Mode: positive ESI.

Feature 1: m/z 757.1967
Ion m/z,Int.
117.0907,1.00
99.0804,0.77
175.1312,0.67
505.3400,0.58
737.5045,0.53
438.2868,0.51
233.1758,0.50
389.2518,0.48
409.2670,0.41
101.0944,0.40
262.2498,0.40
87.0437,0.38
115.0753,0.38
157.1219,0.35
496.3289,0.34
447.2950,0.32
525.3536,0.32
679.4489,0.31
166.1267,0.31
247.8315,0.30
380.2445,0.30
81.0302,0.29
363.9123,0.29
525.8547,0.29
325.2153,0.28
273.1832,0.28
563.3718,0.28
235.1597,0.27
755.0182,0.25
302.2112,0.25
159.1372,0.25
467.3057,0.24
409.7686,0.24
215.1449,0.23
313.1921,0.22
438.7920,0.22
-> Small ions: 99.0804 C6H11O+, 87.0437 C4H7O2+. No formula scored well. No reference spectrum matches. Retention time: 9.3 min.

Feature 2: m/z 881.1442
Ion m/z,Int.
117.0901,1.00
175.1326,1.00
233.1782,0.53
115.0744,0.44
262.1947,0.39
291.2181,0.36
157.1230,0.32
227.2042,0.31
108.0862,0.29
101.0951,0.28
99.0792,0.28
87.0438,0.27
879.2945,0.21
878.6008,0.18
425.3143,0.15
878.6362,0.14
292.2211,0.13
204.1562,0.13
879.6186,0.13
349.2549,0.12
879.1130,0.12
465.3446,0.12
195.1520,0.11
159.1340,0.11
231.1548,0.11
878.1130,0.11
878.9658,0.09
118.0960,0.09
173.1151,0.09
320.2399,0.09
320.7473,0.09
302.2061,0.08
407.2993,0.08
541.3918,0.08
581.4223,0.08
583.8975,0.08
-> Small ions: 157.1230 C9H17O2+, 87.0438 C4H7O2+. No formula scored well. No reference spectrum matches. Retention time: 9.3 min.

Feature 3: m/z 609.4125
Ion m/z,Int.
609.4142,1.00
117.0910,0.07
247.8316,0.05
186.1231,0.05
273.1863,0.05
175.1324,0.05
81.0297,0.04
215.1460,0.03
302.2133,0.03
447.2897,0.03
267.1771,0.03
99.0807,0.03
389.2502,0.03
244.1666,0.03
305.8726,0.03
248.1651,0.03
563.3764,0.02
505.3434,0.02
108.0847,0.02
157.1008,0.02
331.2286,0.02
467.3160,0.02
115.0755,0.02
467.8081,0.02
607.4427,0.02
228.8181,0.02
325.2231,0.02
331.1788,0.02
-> Small ions: 157.1008 C12H13+, 117.0910 C6H13O2+, 115.0755 C6H11O2+, 99.0807 C6H11O+. No formula scored well. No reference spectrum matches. Retention time: 9.3 min.

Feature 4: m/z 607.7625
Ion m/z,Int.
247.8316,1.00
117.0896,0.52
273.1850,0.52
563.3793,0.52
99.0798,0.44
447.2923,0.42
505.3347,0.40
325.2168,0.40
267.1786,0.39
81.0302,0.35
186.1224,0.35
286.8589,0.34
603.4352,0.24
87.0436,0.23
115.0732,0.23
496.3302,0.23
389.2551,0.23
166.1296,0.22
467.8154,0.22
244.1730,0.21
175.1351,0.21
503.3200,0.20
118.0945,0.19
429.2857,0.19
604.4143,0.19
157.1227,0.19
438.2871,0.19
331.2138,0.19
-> Small ions: 157.1227 C9H17O2+, 87.0436 C4H7O2+. No formula scored well. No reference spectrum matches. Retention time: 9.4 min.

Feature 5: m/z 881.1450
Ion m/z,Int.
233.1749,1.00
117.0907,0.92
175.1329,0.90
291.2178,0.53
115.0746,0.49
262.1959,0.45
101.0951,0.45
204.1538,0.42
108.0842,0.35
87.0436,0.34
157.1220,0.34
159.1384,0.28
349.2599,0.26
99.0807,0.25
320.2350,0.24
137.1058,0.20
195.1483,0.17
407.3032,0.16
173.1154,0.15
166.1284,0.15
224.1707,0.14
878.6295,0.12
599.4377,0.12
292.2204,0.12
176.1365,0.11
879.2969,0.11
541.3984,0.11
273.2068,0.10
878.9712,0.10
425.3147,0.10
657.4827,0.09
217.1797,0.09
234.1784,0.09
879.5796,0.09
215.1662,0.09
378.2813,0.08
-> Small ions: 159.1384 C9H19O2+, 99.0807 C6H11O+, 87.0436 C4H7O2+. No formula scored well. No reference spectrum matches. Retention time: 9.4 min.

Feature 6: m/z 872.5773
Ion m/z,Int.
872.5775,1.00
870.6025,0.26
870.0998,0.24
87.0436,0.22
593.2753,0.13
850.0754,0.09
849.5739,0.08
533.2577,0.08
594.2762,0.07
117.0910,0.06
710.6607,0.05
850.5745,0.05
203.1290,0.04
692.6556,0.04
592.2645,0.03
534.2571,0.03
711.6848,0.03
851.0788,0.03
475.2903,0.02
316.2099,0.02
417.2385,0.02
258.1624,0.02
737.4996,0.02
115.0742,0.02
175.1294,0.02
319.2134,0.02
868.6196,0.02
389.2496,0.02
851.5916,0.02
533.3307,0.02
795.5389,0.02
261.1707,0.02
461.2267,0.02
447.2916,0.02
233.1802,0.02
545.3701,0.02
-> Small ions: 117.0910 C6H13O2+, 87.0436 C4H7O2+. No formula scored well. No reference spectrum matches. Retention time: 9.4 min.

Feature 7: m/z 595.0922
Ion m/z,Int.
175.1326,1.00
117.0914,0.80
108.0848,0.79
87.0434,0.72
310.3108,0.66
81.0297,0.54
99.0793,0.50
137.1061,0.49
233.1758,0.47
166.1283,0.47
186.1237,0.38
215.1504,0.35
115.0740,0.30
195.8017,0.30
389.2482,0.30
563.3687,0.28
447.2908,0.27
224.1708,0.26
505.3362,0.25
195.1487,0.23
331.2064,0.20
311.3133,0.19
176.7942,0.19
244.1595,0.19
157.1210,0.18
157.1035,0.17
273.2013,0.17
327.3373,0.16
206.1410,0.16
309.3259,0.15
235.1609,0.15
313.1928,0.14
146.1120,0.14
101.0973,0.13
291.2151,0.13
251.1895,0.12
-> Small ions: 117.0914 C6H13O2+, 87.0434 C4H7O2+. No formula scored well. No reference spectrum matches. Retention time: 9.4 min.

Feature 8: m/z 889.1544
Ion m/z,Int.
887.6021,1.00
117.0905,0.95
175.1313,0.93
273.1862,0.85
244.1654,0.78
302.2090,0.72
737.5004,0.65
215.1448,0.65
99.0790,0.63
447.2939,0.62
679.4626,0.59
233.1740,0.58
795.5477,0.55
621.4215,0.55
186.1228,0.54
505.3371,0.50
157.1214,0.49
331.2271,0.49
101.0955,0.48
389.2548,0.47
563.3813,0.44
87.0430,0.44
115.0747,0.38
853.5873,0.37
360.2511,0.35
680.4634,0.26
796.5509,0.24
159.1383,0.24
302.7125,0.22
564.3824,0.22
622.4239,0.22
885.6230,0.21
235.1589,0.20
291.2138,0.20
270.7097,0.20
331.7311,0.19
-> Small ions: 159.1383 C9H19O2+, 87.0430 C4H7O2+. No formula scored well. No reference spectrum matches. Retention time: 9.4 min.

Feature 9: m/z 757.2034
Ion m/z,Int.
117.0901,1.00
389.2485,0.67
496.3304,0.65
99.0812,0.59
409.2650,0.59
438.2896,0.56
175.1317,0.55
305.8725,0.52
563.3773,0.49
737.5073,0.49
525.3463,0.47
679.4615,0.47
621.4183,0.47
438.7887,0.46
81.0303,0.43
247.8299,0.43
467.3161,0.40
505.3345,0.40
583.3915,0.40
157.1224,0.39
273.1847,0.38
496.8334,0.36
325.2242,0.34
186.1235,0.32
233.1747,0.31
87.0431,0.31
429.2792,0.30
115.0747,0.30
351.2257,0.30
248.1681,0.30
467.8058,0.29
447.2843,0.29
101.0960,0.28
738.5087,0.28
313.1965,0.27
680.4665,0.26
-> Small ions: 157.1224 C9H17O2+, 101.0960 C6H13O+, 99.0812 C6H11O+, 87.0431 C4H7O2+. No formula scored well. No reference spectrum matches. Retention time: 9.4 min.

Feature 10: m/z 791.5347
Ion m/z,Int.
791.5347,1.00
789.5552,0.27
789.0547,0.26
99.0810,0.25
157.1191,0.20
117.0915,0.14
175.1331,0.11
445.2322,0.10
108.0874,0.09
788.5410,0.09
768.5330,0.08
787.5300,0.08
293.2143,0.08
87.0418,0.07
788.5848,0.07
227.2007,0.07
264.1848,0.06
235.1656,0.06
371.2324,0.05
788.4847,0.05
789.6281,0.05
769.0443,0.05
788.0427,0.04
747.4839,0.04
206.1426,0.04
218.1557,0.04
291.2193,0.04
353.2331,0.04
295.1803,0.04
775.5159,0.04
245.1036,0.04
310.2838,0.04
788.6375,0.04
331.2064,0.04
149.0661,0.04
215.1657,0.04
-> Small ions: 117.0915 C6H13O2+, 99.0810 C6H11O+. No formula scored well. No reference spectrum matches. Retention time: 9.5 min.

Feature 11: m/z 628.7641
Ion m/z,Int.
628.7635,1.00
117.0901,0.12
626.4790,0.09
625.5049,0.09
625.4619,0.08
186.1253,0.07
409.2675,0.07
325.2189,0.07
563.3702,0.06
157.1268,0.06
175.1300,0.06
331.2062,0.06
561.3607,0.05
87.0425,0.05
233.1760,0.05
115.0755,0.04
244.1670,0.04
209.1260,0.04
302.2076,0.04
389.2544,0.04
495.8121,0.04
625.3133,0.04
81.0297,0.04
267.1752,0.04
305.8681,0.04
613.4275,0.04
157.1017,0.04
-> Likely inorganic or metal-containing ion. A better scan would help confirm this. Confidence 0.73. Retention time: 9.5 min.

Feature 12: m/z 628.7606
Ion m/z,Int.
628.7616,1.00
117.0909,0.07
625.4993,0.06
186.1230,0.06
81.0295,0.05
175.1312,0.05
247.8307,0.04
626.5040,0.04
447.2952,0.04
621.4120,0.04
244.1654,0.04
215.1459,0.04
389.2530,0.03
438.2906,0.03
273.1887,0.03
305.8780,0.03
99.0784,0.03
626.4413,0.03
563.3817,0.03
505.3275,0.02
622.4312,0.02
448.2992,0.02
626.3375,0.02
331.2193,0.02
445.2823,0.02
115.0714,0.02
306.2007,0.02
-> Likely inorganic or metal-containing ion. A better scan would help confirm this. Confidence 0.78. Retention time: 9.5 min.

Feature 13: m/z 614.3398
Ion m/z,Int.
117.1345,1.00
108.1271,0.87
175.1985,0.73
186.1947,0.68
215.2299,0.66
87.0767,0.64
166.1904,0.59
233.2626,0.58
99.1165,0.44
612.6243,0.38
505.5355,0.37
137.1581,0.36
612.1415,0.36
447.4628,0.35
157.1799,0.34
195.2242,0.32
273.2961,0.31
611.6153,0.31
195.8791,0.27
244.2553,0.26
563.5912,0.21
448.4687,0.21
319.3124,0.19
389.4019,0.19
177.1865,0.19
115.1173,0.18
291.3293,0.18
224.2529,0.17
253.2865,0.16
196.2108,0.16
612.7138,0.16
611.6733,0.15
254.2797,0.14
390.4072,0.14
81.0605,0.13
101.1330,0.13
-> Small ions: 101.1330 C7H17+, 99.1165 C7H15+. No formula scored well. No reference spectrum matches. Retention time: 9.6 min.

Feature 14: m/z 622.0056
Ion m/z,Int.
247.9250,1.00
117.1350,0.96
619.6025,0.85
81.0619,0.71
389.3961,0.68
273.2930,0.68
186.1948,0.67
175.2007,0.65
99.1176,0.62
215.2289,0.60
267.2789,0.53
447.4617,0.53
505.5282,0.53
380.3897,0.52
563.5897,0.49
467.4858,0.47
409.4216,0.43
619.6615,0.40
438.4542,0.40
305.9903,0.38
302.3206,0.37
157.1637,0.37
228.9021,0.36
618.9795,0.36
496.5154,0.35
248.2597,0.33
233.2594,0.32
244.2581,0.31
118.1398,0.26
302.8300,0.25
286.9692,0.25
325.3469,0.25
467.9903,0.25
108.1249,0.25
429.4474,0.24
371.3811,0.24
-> Small ions: 99.1176 C7H15+. No formula scored well. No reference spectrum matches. Retention time: 9.6 min.

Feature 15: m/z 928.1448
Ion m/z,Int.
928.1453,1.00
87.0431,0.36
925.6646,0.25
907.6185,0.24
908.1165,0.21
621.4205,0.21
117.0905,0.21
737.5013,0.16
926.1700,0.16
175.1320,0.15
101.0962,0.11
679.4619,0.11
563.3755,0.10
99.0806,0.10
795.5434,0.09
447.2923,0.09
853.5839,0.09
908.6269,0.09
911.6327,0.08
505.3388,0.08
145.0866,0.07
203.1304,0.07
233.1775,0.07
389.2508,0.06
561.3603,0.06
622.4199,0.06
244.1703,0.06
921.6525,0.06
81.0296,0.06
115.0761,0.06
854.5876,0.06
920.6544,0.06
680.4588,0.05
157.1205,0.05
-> Small ions: 145.0866 C7H13O3+, 101.0962 C6H13O+, 99.0806 C6H11O+, 87.0431 C4H7O2+. No formula scored well. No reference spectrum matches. Retention time: 9.7 min.

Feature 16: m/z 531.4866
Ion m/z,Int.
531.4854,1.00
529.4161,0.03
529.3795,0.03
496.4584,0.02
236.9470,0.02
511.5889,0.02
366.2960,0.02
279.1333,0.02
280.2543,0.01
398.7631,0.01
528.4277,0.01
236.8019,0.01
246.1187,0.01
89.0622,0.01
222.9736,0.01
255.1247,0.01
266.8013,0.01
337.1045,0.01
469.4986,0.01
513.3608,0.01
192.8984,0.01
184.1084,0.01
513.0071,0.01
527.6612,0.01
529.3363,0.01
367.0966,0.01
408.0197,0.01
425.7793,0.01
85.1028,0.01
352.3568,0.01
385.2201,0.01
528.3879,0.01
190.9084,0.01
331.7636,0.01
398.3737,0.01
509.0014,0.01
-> Best ion formula, uncertain: C32H64N2NaO2+. This ion alone may not settle the call. Retention time: 9.7 min.

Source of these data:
Source: Homo sapiens
Acquired on: maXis
Study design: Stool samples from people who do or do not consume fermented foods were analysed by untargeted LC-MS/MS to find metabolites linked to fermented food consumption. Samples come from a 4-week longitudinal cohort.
Material: feces
Study: Danone fermentation study
Accession: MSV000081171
